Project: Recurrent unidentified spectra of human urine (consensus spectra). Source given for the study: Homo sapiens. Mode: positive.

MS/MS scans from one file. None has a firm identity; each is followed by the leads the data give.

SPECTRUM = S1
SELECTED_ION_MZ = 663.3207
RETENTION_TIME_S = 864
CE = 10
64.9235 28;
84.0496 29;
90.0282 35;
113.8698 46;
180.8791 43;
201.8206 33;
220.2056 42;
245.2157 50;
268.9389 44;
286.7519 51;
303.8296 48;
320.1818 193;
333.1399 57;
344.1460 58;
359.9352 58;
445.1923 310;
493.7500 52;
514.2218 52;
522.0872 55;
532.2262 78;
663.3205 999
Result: Likely formula C27H46N6O13 ([M+H]+, ion C27H47N6O13+). A better scan would help confirm this.
Annotated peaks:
  663.3205: C27H47N6O13+ (precursor)
  532.2262: C21H34N5O11+ (C6H13NO2 lost)
  344.1460: C14H22N3O7+
  320.1818: C13H26N3O6+
  220.2056: C15H26N+

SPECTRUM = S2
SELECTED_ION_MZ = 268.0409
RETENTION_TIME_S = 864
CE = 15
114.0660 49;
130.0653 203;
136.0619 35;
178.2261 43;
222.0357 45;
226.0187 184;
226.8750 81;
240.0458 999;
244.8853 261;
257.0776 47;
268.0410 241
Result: Neutral losses: CO to 240.0458. Small ions: 130.0653 C9H8N+. Formula: undetermined. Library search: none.

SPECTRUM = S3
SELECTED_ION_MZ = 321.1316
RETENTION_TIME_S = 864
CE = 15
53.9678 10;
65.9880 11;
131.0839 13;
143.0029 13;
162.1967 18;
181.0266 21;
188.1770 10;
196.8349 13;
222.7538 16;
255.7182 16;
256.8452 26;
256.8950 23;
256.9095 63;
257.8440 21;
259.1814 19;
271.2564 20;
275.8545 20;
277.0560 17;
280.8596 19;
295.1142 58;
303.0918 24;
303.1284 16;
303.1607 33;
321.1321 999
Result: Ion formula C12H26KO7+; adduct and structure open. This ion alone may not settle the call.

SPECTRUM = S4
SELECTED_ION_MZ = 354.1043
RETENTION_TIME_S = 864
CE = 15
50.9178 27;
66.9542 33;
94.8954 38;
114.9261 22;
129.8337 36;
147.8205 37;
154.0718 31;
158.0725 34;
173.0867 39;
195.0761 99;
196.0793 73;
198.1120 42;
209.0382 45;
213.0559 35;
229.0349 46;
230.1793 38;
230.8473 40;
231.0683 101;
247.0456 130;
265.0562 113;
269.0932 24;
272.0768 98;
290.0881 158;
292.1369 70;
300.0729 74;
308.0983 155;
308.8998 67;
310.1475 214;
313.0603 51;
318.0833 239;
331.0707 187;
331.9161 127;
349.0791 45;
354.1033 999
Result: Likely formula C13H23NO6S2 ([M+H]+, ion C13H24NO6S2+). Class: Carboxylic acids and derivatives. A better scan would help confirm this.
Annotated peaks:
  354.1033: C13H24NO6S2+ (precursor)
  318.0833: C13H20NO4S2+ (2 H2O lost)
  308.0983: C12H22NO4S2+ (CH2O2 lost)
  300.0729: C13H18NO3S2+ (3 H2O lost)
  290.0881: C12H20NO3S2+ (CH2O2 + H2O lost)
  272.0768: C12H18NO2S2+ (CH6O4 lost)
  265.0562: C10H17O4S2+ (C3H7NO2 lost)
  247.0456: C10H15O3S2+ (C3H9NO3 lost)
  231.0683: C10H15O4S+ (C3H9NO2S lost)
  229.0349: C10H13O2S2+ (C3H11NO4 lost)
  198.1120: C10H16NO3+ (C3H8O3S2 lost)
  196.0793: C10H14NOS+ (C3H10O5S lost)
  158.0725: C11H10O+•
  154.0718: C4H12NO5+

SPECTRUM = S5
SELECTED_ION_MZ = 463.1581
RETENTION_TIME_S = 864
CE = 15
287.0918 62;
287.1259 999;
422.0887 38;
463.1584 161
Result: Tentative composition C21H28NaO10+. A better scan would help confirm this.
Annotated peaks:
  463.1584: C21H28NaO10+ (precursor)
  287.1259: C15H20NaO4+ (C6H8O6 lost)
  287.0918: C16H15O5+ (C5H13NaO5 lost)

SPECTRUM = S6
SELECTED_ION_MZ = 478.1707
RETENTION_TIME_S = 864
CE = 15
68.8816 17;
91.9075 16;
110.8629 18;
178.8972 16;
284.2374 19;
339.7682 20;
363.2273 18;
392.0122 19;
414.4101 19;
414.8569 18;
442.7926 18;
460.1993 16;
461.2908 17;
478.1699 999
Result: Tentative composition C23H28NO10+. This ion alone may not settle the call.

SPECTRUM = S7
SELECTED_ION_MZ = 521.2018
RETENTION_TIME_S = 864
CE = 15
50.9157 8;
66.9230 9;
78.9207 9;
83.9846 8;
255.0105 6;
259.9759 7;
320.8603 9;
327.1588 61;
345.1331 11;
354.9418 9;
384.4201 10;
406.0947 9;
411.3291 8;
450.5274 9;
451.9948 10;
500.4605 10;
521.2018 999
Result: Tentative composition C26H33O11+. A better scan would help confirm this.

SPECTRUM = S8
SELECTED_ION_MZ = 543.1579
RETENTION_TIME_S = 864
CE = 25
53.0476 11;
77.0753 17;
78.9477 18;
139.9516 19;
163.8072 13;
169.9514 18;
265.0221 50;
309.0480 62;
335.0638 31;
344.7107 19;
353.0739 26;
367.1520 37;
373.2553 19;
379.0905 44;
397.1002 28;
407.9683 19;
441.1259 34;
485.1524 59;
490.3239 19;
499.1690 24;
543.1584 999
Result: Neutral losses: CO2 to 499.1690, C6H10O4 to 397.1002. Formula: undetermined. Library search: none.

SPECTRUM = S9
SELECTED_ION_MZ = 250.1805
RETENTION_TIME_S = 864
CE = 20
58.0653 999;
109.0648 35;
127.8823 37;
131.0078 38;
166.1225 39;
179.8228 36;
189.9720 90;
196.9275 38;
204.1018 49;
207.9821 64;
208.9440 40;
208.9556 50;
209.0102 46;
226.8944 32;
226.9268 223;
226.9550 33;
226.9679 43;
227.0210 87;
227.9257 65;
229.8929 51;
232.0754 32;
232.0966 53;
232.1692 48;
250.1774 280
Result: Tentatively N,O-Desmethyltramadol, CN(C)CC1CCCCC1(O)c1cccc(O)c1 (C15H23NO2, [M+H]+).
Ranked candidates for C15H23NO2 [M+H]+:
  68% N,O-Desmethyltramadol, CN(C)CC1CCCCC1(O)c1cccc(O)c1
  32% other
Annotated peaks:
  232.1692: C15H22NO+ (H2O lost)
  58.0653: C3H8N+ (C12H16O2 lost)

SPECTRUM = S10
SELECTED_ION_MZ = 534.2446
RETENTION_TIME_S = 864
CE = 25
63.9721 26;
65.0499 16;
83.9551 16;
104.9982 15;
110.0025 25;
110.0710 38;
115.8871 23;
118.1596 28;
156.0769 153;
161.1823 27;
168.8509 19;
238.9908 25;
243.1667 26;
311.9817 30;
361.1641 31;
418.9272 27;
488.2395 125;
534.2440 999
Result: Neutral losses: CH2O2 to 488.2395. Small ions: 156.0769 C6H10N3O2+, 110.0710 C5H8N3+. Formula: undetermined. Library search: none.

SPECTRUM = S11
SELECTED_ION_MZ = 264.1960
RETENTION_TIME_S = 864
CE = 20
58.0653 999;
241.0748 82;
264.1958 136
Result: [M+H]+ of C16H25NO2; a weak lead is Tramadol, COc1cccc(C2(O)CCCCC2CN(C)C)c1 or something close to it.
Ranked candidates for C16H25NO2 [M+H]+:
  44% Tramadol, COc1cccc(C2(O)CCCCC2CN(C)C)c1
  15% Desvenlafaxine, CN(C)CC(c1ccc(O)cc1)C1(O)CCCCC1
  5% CC1CCCC(CN(C)C)C1(O)c1cccc(O)c1
  3% CC1CCC(CN(C)C)C(O)(c2cccc(O)c2)C1
  33% other
Annotated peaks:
  264.1958: C16H26NO2+ (precursor)
  58.0653: C3H8N+

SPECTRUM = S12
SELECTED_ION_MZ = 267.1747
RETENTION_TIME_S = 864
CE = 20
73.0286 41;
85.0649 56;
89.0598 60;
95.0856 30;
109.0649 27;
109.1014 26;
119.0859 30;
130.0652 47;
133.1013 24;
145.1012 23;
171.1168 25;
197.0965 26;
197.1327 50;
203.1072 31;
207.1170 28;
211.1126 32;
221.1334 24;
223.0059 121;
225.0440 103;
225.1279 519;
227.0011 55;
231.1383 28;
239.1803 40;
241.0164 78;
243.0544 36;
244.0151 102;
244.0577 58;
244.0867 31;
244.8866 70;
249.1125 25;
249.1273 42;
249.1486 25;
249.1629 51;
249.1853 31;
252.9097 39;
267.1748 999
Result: Tentative composition C19H23O+. This spectrum alone may not be enough to confirm it.

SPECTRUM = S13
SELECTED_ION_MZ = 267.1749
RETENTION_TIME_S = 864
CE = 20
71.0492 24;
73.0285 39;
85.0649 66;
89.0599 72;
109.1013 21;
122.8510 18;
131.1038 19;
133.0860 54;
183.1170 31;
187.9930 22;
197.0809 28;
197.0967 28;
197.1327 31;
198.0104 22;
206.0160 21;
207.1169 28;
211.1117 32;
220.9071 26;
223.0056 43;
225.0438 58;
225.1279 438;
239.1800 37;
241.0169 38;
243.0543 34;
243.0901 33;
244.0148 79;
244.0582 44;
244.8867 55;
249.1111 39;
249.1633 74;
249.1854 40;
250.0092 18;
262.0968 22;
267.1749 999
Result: Tentative composition C19H23O+.
Annotated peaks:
  267.1749: C19H23O+ (precursor)
  249.1633: C19H21+ (H2O lost)
  239.1800: C18H23+ (CO lost)
  225.1279: C16H17O+ (C3H6 lost)
  211.1117: C15H15O+ (C4H8 lost)
  207.1169: C16H15+ (C3H8O lost)
  197.1327: C15H17+ (C4H6O lost)
  197.0967: C14H13O+ (C5H10 lost)
  183.1170: C14H15+ (C5H8O lost)
  109.1013: C8H13+ (C11H10O lost)
  85.0649: C5H9O+ (C14H14 lost)
  71.0492: C4H7O+ (C15H16 lost)

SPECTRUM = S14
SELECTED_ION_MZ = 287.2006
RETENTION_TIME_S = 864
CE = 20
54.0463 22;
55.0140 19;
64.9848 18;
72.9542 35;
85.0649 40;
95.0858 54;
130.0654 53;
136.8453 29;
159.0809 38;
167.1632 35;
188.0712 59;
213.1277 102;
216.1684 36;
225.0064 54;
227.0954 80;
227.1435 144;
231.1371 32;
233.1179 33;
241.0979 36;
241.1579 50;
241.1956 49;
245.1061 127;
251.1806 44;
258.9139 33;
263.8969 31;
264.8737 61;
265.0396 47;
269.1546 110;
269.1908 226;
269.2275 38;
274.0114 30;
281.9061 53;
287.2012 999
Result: Ion formula C19H27O2+; adduct and structure open.

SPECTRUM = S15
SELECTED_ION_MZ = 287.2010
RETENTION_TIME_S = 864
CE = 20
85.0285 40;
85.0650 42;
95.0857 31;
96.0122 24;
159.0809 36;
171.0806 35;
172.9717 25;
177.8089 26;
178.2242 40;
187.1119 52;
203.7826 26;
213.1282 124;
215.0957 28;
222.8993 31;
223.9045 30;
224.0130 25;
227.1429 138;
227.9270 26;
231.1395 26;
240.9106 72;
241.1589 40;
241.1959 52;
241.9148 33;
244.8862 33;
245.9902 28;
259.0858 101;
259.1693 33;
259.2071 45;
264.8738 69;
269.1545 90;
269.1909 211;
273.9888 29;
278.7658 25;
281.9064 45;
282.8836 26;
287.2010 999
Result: Ion formula C19H27O2+; adduct and structure open.

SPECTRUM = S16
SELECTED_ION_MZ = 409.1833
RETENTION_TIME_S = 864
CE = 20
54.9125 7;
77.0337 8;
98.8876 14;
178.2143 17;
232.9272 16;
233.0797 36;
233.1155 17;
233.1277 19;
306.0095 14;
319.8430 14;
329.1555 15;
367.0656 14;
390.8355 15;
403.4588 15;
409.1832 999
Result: Ion formula C16H34KO9+; adduct and structure open. This ion alone may not settle the call.
